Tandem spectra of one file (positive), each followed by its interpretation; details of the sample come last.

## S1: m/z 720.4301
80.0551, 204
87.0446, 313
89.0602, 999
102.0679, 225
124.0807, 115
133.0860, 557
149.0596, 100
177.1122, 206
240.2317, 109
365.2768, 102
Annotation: By mass alone: 89.0602 C4H9O2+, 87.0446 C4H7O2+. Candidate ion formulas, none certain: C39H62NO11+ 0.28. Elutes at 257 s.

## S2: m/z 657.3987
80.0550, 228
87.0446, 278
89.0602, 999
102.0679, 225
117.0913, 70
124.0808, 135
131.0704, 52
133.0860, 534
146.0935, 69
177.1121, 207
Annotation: By mass alone: 131.0704 C6H11O3+, 117.0913 C6H13O2+, 89.0602 C4H9O2+, 87.0446 C4H7O2+. Candidate ion formulas, none certain: C38H57O9+ 0.45. Elutes at 257 s.

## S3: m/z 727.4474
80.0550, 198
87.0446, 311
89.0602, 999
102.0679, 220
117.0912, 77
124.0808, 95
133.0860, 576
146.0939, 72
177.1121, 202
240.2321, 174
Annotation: By mass alone: 117.0912 C6H13O2+, 89.0602 C4H9O2+, 87.0446 C4H7O2+. Elutes at 257 s.

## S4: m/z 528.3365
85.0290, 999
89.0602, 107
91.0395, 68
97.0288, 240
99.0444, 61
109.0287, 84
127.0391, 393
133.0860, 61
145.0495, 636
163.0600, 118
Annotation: [M+NH4]+ of C24H46O11; a weak lead is CCCCCCCCCCCCOC1OC(CO)C(OC2OC(CO)C(O)C(O)C2O)C(O)C1O or something close to it. Confidence 0.59. Elutes at 261 s.
Possible structures for C24H46O11 [M+NH4]+ (probability): CCCCCCCCCCCCOC1OC(COC2OC(CO)C(O)C(O)C2O)C(O)C(O)C1O 0.06; CCCCCCCCCCCCOC1OC(CO)C(OC2OC(CO)C(O)C(O)C2O)C(O)C1O 0.04; other 0.90
Annotated peaks: 85.0290: C4H5O2+; 89.0602: C4H9O2+; 91.0395: C3H7O3+; 97.0288: C5H5O2+; 99.0444: C5H7O2+; 109.0287: C6H5O2+; 127.0391: C6H7O3+; 145.0495: C6H9O4+; 163.0600: C6H11O5+

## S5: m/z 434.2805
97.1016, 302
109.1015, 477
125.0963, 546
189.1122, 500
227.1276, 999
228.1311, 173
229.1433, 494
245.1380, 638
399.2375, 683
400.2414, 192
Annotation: By mass alone: 125.0963 C8H13O+, 109.1015 C8H13+, 97.1016 C7H13+. Elutes at 262 s.

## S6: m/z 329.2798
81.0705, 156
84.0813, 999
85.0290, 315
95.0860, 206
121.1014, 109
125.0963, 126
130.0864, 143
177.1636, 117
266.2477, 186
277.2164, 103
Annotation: C18H37N2O3+; most likely C18H36N2O3 as [M+H]+. No structure assigned. Class: Carboxylic acids and derivatives. Confidence 0.86. Elutes at 262 s.
Possible structures for C18H36N2O3 [M+H]+ (probability): Lauroyl Lysine, CCCCCCCCCCCC(=O)NCCCCC(N)C(=O)O 0.26; Lys-C12:0, CCCCCCCCCCCC(=O)NC(CCCCN)C(=O)O 0.08; other 0.66
Annotated peaks: 81.0705: C6H9+; 84.0813: C5H10N+; 85.0290: C4H5O2+; 95.0860: C7H11+; 121.1014: C9H13+; 125.0963: C8H13O+; 130.0864: C6H12NO2+; 177.1636: C13H21+; 266.2477: C17H32NO+ (CH5NO2 lost)

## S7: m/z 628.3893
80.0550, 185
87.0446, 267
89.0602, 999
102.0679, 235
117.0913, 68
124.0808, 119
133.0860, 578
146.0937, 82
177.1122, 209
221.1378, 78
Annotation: Tentative composition C29H58NO13+. Confidence 0.66. Elutes at 262 s.
Annotated peaks: 87.0446: C4H7O2+; 89.0602: C4H9O2+; 117.0913: C6H13O2+; 221.1378: C10H21O5+

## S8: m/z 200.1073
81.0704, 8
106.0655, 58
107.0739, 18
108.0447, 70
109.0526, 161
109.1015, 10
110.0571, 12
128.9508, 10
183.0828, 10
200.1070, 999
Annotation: C13H14NO+; most likely C13H13NO as [M+H]+. No structure assigned. Class: Benzene and substituted derivatives. Confidence 1.00. Elutes at 262 s.
Possible structures for C13H13NO [M+H]+ (probability): p-(p-Toluidino)phenol, Cc1ccc(Nc2ccc(O)cc2)cc1 0.16; 4-(2-methylanilino)phenol, Cc1ccccc1Nc1ccc(O)cc1 0.03; other 0.81
Annotated peaks: 81.0704: C6H9+; 106.0655: C7H8N+ (C6H6O lost); 107.0739: C7H9N+•; 108.0447: C6H6NO+ (C7H8 lost); 109.0526: C6H7NO+•; 200.1070: C13H14NO+ precursor

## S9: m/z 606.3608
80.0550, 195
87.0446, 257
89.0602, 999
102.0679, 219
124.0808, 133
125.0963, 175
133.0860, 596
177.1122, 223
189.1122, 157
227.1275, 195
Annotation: By mass alone: 125.0963 C8H13O+, 89.0602 C4H9O2+, 87.0446 C4H7O2+. Candidate ion formulas, none certain: C33H52NO9+ 0.09. Elutes at 263 s.

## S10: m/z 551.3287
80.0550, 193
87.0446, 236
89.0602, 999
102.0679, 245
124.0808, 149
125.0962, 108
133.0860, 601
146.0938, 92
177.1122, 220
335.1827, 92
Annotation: By mass alone: 125.0962 C8H13O+, 89.0602 C4H9O2+, 87.0446 C4H7O2+. Elutes at 265 s.

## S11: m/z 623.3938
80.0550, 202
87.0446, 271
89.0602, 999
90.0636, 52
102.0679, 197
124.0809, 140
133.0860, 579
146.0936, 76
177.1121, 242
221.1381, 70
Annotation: By mass alone: 89.0602 C4H9O2+, 87.0446 C4H7O2+. Elutes at 266 s.

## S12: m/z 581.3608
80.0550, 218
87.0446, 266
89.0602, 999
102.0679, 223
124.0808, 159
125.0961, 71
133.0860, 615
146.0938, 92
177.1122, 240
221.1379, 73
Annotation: By mass alone: 89.0602 C4H9O2+, 87.0446 C4H7O2+. Elutes at 267 s.

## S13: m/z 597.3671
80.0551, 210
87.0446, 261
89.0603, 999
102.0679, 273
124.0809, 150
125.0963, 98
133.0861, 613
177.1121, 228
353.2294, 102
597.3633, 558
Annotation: By mass alone: 125.0963 C8H13O+, 89.0603 C4H9O2+, 87.0446 C4H7O2+. Elutes at 269 s.

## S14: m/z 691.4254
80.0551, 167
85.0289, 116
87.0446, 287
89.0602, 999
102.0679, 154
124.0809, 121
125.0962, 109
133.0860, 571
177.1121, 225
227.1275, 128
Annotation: By mass alone: 125.0962 C8H13O+, 89.0602 C4H9O2+, 87.0446 C4H7O2+, 85.0289 C4H5O2+. Elutes at 271 s.

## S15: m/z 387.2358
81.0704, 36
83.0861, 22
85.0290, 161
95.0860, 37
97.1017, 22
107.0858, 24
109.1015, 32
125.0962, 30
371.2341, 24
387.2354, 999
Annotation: By mass alone: 125.0962 C8H13O+, 109.1015 C8H13+, 107.0858 C8H11+, 97.1017 C7H13+, 95.0860 C7H11+, 85.0290 C4H5O2+, 83.0861 C6H11+, 81.0704 C6H9+. Candidate ion formulas, none certain: C20H35O7+ 0.32. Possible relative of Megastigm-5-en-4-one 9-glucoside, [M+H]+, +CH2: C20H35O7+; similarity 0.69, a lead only. Elutes at 272 s.

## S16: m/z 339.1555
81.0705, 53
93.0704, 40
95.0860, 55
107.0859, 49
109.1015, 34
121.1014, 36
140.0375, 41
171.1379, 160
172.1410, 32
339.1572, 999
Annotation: Tentative composition C19H24NaO4+. Confidence 0.61. Elutes at 273 s.
Annotated peaks: 81.0705: C6H9+; 93.0704: C7H9+; 95.0860: C7H11+; 107.0859: C8H11+; 109.1015: C8H13+; 121.1014: C9H13+; 171.1379: C10H19O2+; 339.1572: C19H24NaO4+ precursor

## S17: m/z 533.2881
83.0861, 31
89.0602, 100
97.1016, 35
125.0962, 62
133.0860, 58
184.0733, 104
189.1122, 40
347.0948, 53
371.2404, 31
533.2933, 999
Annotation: By mass alone: 125.0962 C8H13O+, 97.1016 C7H13+, 89.0602 C4H9O2+, 83.0861 C6H11+. Elutes at 273 s.

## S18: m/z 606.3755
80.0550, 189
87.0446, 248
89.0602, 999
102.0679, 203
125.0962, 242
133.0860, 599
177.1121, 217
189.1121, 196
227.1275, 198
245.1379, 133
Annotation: By mass alone: 125.0962 C8H13O+, 89.0602 C4H9O2+, 87.0446 C4H7O2+. Candidate ion formulas, none certain: C30H57NO9P+ 0.48; C32H52N3O8+ 0.14. Elutes at 275 s.

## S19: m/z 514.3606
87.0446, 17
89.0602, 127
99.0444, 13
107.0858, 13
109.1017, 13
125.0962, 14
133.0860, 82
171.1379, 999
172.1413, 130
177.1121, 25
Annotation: Tentatively CCCCCCCC(=O)OCCOCCOCCOCCOCCOCCOCCOCCO (C24H48O10, [M+NH4]+). Class: Fatty Acyls. Confidence 0.69. Elutes at 276 s.
Possible structures for C24H48O10 [M+NH4]+ (probability): CCCCCCCC(=O)OCCOCCOCCOCCOCCOCCOCCOCCO 0.69; other 0.31
Annotated peaks: 89.0602: C4H9O2+; 171.1379: C10H19O2+

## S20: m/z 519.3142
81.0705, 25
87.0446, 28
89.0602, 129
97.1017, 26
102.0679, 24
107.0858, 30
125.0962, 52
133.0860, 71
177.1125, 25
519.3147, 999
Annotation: Tentatively CCCCCCCC(=O)OCCOCCOCCOCCOCCOCCOCCOCCO (C24H48O10, [M+Na]+). Another ion of the same compound would help confirm this. Confidence 0.64. Elutes at 276 s.
Annotated peaks: 81.0705: C6H9+; 87.0446: C4H7O2+; 89.0602: C4H9O2+; 97.1017: C7H13+; 107.0858: C8H11+; 125.0962: C8H13O+; 519.3147: C24H48NaO10+ precursor

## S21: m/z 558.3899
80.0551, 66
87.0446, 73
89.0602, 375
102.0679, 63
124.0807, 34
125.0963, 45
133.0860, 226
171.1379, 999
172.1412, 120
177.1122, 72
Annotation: By mass alone: 89.0602 C4H9O2+, 87.0446 C4H7O2+. Candidate ion formulas, none certain: C30H57NO6P+ 0.16. Elutes at 277 s.

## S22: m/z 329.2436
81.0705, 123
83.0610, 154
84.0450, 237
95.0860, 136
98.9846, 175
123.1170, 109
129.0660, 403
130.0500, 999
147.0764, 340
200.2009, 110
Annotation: Likely 5-amino-2-(dodecanoylamino)-5-oxopentanoic acid, CCCCCCCCCCCC(=O)NC(CCC(N)=O)C(=O)O or a close isomer (C17H32N2O4, [M+H]+). Class: Carboxylic acids and derivatives. Confidence 0.88. Elutes at 280 s.
Possible structures for C17H32N2O4 [M+H]+ (probability): 5-amino-2-(dodecanoylamino)-5-oxopentanoic acid, CCCCCCCCCCCC(=O)NC(CCC(N)=O)C(=O)O 0.88; other 0.12
Annotated peaks: 81.0705: C6H9+; 83.0610: C4H7N2+; 84.0450: C4H6NO+; 95.0860: C7H11+; 123.1170: C9H15+; 129.0660: C5H9N2O2+; 130.0500: C5H8NO3+; 147.0764: C5H11N2O3+; 200.2009: C12H26NO+

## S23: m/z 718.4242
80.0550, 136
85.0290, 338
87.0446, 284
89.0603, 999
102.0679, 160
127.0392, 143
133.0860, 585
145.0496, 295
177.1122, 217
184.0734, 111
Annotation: By mass alone: 127.0392 C6H7O3+, 89.0603 C4H9O2+, 87.0446 C4H7O2+, 85.0290 C4H5O2+. Elutes at 281 s.

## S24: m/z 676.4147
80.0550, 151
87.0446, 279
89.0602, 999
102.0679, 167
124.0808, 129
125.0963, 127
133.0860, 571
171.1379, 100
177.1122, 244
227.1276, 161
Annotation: By mass alone: 125.0963 C8H13O+, 89.0602 C4H9O2+, 87.0446 C4H7O2+. Elutes at 282 s.

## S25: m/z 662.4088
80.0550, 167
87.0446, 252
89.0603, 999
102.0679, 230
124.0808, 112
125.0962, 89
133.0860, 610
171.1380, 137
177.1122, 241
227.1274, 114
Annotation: By mass alone: 125.0962 C8H13O+, 89.0603 C4H9O2+, 87.0446 C4H7O2+. Candidate ion formulas, none certain: C33H60NO12+ 0.17. Elutes at 282 s.

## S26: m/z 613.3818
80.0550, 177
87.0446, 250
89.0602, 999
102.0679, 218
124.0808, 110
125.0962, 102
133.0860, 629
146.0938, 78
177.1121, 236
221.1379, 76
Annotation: By mass alone: 125.0962 C8H13O+, 89.0602 C4H9O2+, 87.0446 C4H7O2+. Elutes at 283 s.

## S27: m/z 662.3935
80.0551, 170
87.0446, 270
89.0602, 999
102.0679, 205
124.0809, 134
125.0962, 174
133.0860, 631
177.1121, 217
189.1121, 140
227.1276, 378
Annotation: Candidate ion formulas, none certain: C33H60NO10S+ 0.50; C29H60NO15+ 0.21. Assuming C33H60NO10S+: fragment formulas: 227.1276 C12H19O4+, 189.1121 C9H17O4+, 125.0962 C8H13O+, 89.0602 C4H9O2+, 87.0446 C4H7O2+. Elutes at 284 s.

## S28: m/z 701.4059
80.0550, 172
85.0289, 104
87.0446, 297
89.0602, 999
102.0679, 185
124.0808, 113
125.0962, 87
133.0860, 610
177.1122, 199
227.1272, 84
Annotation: By mass alone: 125.0962 C8H13O+, 89.0602 C4H9O2+, 87.0446 C4H7O2+, 85.0289 C4H5O2+. Elutes at 285 s.

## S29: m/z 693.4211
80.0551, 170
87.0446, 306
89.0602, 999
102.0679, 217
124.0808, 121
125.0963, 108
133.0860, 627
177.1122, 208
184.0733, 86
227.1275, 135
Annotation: By mass alone: 125.0963 C8H13O+, 89.0602 C4H9O2+, 87.0446 C4H7O2+. Elutes at 285 s.

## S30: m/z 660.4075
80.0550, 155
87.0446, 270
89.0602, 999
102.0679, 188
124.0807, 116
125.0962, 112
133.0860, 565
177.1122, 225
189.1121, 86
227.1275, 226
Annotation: By mass alone: 125.0962 C8H13O+, 89.0602 C4H9O2+, 87.0446 C4H7O2+. Candidate ion formulas, none certain: C35H59NNaO9+ 0.21. Elutes at 286 s.

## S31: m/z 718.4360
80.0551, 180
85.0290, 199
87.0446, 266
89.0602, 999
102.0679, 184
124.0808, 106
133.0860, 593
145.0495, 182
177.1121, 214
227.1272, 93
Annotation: Tentative composition C36H64NO13+. Confidence 0.53. Elutes at 288 s.
Annotated peaks: 85.0290: C4H5O2+; 87.0446: C4H7O2+; 89.0602: C4H9O2+; 145.0495: C6H9O4+; 227.1272: C12H19O4+

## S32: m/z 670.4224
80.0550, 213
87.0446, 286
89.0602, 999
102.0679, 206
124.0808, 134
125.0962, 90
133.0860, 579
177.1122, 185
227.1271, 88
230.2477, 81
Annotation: By mass alone: 125.0962 C8H13O+, 89.0602 C4H9O2+, 87.0446 C4H7O2+. Elutes at 290 s.

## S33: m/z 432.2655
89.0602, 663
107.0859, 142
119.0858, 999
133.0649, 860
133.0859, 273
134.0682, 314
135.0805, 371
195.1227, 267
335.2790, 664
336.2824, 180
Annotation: By mass alone: 135.0805 C9H11O+, 119.0858 C9H11+, 107.0859 C8H11+, 89.0602 C4H9O2+. Elutes at 291 s.

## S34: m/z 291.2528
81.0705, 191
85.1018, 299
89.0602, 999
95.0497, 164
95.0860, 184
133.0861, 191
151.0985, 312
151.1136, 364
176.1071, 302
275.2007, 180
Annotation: Tentative composition C16H35O4+. Confidence 0.59. Elutes at 291 s.
Possible structures for C16H34O4 [M+H]+ (probability): 2-[2-(2-decoxyethoxy)ethoxy]ethanol, CCCCCCCCCCOCCOCCOCCO 0.21; 2-[2-[2-(7-methylnonoxy)ethoxy]ethoxy]ethanol, CCC(C)CCCCCCOCCOCCOCCO 0.07; 2-[2-[2-(3-methylnonoxy)ethoxy]ethoxy]ethanol, CCCCCCC(C)CCOCCOCCOCCO 0.05; other 0.67
Annotated peaks: 81.0705: C6H9+; 85.1018: C6H13+; 95.0497: C6H7O+; 95.0860: C7H11+

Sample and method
Organism listed for the study: Homo sapiens
Mass spectrometer: Q Exactive
Preparation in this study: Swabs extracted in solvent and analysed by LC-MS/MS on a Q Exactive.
This injection: material: car surface swab; area: driver
Data set: MS Group 3 through 3
